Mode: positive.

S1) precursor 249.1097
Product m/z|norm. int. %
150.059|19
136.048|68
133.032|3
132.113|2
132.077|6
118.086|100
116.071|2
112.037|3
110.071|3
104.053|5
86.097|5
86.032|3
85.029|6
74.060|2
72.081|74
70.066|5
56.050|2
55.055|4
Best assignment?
Fragments with one fitting formula: 118.086 C5H12NO2+, 85.029 C4H5O2+, 72.081 C4H10N+. It comes off at 38 s.

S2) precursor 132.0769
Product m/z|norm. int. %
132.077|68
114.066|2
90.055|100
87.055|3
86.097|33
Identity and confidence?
Likely Creatine, CN(CC(=O)O)C(=N)N (C4H9N3O2, [M+H]+). Likely class: Carboxylic acids and derivatives. (p = 0.89). It comes off at 38 s.
Peaks: 132.077 C4H10N3O2+ (precursor) | 90.055 C3H8NO2+ loss of CH2N2
Possible structures for C4H9N3O2 [M+H]+ (probability): 89% Creatine, CN(CC(=O)O)C(=N)N | 11% something else

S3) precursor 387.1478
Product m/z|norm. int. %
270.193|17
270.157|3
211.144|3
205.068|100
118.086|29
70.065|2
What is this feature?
[2M+Na]+ of C6H14O6; probably Mannitol, OCC(O)C(O)C(O)C(O)CO or a near isomer. This ion alone may not settle the call. (p = 0.77). It comes off at 38 s.
Peaks: 205.068 C6H14NaO6+ loss of C6H14O6

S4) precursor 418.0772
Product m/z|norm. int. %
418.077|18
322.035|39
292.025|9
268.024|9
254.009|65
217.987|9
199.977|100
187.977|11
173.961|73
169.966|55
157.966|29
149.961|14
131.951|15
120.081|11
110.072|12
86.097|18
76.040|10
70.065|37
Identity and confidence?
Reads as inorganic or metal-containing ion. (p = 0.80). It comes off at 39 s.

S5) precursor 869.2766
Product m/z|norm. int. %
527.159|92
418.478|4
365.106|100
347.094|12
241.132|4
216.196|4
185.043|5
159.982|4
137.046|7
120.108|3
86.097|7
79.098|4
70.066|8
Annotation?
Fragments with one fitting formula: 137.046 C5H5N4O+, 86.097 C5H12N+, 70.066 C4H8N+. It comes off at 40 s.

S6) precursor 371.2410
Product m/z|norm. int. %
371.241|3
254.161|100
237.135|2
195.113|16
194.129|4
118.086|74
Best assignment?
Fragments with one fitting formula: 118.086 C5H12NO2+. It comes off at 41 s.

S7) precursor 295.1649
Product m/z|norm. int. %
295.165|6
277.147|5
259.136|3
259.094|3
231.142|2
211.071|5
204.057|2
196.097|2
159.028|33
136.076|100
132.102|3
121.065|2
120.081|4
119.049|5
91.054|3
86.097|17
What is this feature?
[M+H]+ of C15H22N2O4; probably H-Tyr-Ile-OH, CCC(C)C(NC(=O)C(N)Cc1ccc(O)cc1)C(=O)O or a near isomer. Likely class: Carboxylic acids and derivatives. (p = 0.89). It comes off at 41 s.
Peaks: 295.165 C15H23N2O4+ (precursor) | 211.071 C9H11N2O4+ loss of C6H12 | 136.076 C8H10NO+ loss of C7H13NO3 | 120.081 C8H10N+ loss of C7H13NO4 | 119.049 C8H7O+ loss of C7H16N2O3 | 86.097 C5H12N+
Possible structures for C15H22N2O4 [M+H]+ (probability): 15% H-Tyr-Ile-OH, CCC(C)C(NC(=O)C(N)Cc1ccc(O)cc1)C(=O)O | 9% H-Tyr-Leu-OH, CC(C)CC(NC(=O)C(N)Cc1ccc(O)cc1)C(=O)O | 76% something else

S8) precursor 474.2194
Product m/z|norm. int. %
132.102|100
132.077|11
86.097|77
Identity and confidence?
Ion formula probably C18H36NO13+. This ion alone may not settle the call. (p = 0.58). It comes off at 42 s.
Peaks: 132.102 C6H14NO2+ | 86.097 C5H12N+

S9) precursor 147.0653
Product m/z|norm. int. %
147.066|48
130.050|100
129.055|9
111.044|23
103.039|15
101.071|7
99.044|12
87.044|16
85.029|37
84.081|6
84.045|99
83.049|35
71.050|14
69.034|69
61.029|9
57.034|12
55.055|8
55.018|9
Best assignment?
The ion is C6H11O4+. (p = 1.00). It comes off at 45 s.
Peaks: 147.066 C6H11O4+ (precursor) | 129.055 C6H9O3+ loss of H2O | 111.044 C6H7O2+ loss of 2 H2O | 103.039 C4H7O3+ loss of C2H4O | 99.044 C5H7O2+ loss of CH4O2 | 87.044 C4H7O2+ loss of C2H4O2 | 85.029 C4H5O2+ loss of C2H6O2 | 83.049 C5H7O+ loss of CH2O2 + H2O | 71.050 C4H7O+ loss of C2H4O3 | 69.034 C4H5O+ loss of C2H6O3 | 61.029 C2H5O2+ loss of C4H6O2 | 57.034 C3H5O+ loss of C3H6O3 | 55.055 C4H7+ loss of C2H4O4 | 55.018 C3H3O+ loss of C3H8O3
Possible structures (probability): 13% Isosorbide, OC1COC2C(O)COC12 as [M+H]+ | 7% Arabino-2-deoxyhexose, OCC1OC(O)CC(O)C1O as [M+H-H2O]+ | 5% 1,5-anhydro-glucitol, OCC1OCC(O)C(O)C1O as [M+H-H2O]+ | 4% 2-[(1R)-1,2-dihydroxyethyl]oxolane-3,4-diol, OCC(O)C1OCC(O)C1O as [M+H-H2O]+ | 71% something else

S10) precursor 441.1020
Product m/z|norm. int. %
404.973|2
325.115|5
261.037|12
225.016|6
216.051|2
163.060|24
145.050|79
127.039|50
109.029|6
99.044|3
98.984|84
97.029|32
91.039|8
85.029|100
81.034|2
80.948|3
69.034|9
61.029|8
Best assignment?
C12H26O15P+; most likely C12H25O15P as [M+H]+. No structure assigned. (p = 0.86). It comes off at 45 s.
Peaks: 261.037 C6H14O9P+ loss of C6H12O6 | 225.016 C6H10O7P+ | 163.060 C6H11O5+ | 145.050 C6H9O4+ | 127.039 C6H7O3+ | 109.029 C6H5O2+ | 98.984 H4O4P+ | 97.029 C5H5O2+ | 91.039 C3H7O3+ | 85.029 C4H5O2+ | 69.034 C4H5O+ | 61.029 C2H5O2+

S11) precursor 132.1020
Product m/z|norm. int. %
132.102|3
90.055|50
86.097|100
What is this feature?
Tentatively Leucine, CC(C)CC(N)C(=O)O or a related isomer (C6H13NO2, [M+H]+). Likely class: Carboxylic acids and derivatives. (p = 0.55). It comes off at 46 s.
Peaks: 132.102 C6H14NO2+ (precursor) | 90.055 C3H8NO2+ loss of C3H6 | 86.097 C5H12N+ loss of CH2O2
Possible structures for C6H13NO2 [M+H]+ (probability): 55% Leucine, CC(C)CC(N)C(=O)O | 6% Isoleucine, CCC(C)C(N)C(=O)O | 39% something else

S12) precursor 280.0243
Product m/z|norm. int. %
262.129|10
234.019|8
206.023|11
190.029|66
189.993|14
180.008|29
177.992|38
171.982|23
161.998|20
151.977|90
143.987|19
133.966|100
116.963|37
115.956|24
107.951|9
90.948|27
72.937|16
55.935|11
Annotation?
Reads as inorganic or metal-containing ion. (p = 0.80). It comes off at 51 s.

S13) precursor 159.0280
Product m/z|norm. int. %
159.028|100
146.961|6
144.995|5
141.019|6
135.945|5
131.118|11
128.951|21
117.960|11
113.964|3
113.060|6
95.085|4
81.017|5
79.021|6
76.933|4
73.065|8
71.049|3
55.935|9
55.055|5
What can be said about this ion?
Mass differences fit H2O to 141.019. Fragments with one fitting formula: 141.019 C6H5O4+, 71.049 C4H7O+, 55.055 C4H7+. It comes off at 52 s.

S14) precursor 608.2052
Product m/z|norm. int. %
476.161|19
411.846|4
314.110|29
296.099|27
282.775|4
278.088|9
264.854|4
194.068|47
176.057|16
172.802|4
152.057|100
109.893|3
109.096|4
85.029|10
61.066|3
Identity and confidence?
C22H34N5O15+; most likely C22H33N5O15 as [M+H]+. No structure assigned. (p = 0.82). It comes off at 52 s.
Peaks: 476.161 C16H30NO15+ loss of C6H4N4 | 314.110 C11H16N5O6+ | 296.099 C11H14N5O5+ | 278.088 C10H16NO8+ | 194.068 C7H8N5O2+ | 176.057 C7H6N5O+ | 152.057 C5H6N5O+ | 85.029 C4H5O2+

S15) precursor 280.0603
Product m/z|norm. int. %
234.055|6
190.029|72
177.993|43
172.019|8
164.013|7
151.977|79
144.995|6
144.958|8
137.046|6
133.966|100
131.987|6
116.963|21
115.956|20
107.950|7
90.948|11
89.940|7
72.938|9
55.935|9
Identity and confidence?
Reads as inorganic or metal-containing ion. (p = 0.80). It comes off at 53 s.

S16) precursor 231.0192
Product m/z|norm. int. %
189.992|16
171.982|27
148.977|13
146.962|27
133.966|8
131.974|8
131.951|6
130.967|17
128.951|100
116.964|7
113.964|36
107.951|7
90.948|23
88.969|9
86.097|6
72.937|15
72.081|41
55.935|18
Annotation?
Reads as inorganic or metal-containing ion. (p = 0.80). It comes off at 56 s.

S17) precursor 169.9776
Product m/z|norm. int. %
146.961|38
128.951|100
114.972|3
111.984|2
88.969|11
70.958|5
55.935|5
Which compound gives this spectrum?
Reads as inorganic or metal-containing ion. (p = 0.80). It comes off at 57 s.

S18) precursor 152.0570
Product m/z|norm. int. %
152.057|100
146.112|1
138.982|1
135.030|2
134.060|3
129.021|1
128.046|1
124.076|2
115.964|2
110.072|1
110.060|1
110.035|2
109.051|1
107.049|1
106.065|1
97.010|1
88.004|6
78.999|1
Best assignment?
The ion is C5H6N5O+. It comes off at 59 s.

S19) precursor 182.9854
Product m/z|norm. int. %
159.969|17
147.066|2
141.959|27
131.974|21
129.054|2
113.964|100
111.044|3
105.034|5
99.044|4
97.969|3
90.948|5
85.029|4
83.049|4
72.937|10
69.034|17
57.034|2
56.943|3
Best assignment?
Reads as inorganic or metal-containing ion. (p = 0.80). It comes off at 62 s.

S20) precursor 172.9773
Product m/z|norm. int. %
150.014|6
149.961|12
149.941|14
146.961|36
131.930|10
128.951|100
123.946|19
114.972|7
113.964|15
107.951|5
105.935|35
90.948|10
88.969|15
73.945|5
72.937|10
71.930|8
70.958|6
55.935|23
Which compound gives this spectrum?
Reads as inorganic or metal-containing ion. (p = 0.80). It comes off at 63 s.

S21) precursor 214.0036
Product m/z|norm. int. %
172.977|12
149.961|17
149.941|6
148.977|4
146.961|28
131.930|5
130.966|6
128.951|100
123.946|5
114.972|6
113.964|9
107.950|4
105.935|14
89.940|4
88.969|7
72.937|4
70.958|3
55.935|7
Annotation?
Reads as inorganic or metal-containing ion. (p = 0.80). It comes off at 63 s.

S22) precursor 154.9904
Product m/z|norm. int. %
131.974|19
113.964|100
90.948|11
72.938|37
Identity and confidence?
Reads as inorganic or metal-containing ion. (p = 0.80). It comes off at 63 s.

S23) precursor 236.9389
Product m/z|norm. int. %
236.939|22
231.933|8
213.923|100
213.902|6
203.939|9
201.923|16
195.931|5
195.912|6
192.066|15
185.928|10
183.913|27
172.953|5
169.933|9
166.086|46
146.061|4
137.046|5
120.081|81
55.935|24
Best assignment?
Reads as inorganic or metal-containing ion. (p = 0.80). It comes off at 66 s.

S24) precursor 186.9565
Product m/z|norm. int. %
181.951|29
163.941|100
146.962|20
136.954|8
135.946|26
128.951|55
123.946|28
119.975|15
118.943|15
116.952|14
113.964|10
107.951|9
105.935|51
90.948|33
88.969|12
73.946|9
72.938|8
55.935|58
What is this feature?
Reads as inorganic or metal-containing ion. (p = 0.80). It comes off at 67 s.

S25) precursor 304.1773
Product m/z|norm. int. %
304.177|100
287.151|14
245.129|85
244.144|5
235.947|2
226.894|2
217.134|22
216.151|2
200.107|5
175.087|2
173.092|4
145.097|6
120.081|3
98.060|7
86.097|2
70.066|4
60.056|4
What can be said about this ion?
Tentatively N=C(N)NCCCC1NC(=O)C(Cc2ccccc2)NC1=O or a related isomer (C15H21N5O2, [M+H]+). Likely class: Carboxylic acids and derivatives. (p = 0.55). It comes off at 72 s.
Peaks: 304.177 C15H22N5O2+ (precursor) | 287.151 C15H19N4O2+ loss of NH3 | 245.129 C14H17N2O2+ loss of CH5N3 | 244.144 C14H18N3O+ loss of CH4N2O | 217.134 C13H17N2O+ loss of C2H5N3O | 200.107 C13H14NO+ loss of C2H8N4O | 145.097 C6H13N2O2+ loss of C9H9N3 | 98.060 C5H8NO+ | 70.066 C4H8N+
Possible structures for C15H21N5O2 [M+H]+ (probability): 55% N=C(N)NCCCC1NC(=O)C(Cc2ccccc2)NC1=O | 45% something else

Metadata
Instrument: Q Exactive
Study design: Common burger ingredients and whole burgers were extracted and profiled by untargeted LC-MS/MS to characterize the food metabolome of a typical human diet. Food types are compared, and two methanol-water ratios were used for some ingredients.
This injection: extract: methanol-water 4:1; method: reverse phase C18, positive ESI, Q Exactive; material: Burger
Project: Burger ingredients common human diet
